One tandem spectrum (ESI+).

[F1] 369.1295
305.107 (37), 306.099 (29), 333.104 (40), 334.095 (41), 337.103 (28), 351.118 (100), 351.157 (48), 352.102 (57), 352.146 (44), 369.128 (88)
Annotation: Ion formula C16H21N2O8+; adduct and structure open. A better scan would help confirm this. (p = 0.92). Elutes at 2.2 min.
Annotated peaks: m/z 306.099 C15H16NO6+ loss of CH5NO2; m/z 337.103 C15H17N2O7+ loss of CH4O; m/z 369.128 C16H21N2O8+ precursor

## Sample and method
Source given for the study: environmental samples
MS platform: Q Exactive
Preparation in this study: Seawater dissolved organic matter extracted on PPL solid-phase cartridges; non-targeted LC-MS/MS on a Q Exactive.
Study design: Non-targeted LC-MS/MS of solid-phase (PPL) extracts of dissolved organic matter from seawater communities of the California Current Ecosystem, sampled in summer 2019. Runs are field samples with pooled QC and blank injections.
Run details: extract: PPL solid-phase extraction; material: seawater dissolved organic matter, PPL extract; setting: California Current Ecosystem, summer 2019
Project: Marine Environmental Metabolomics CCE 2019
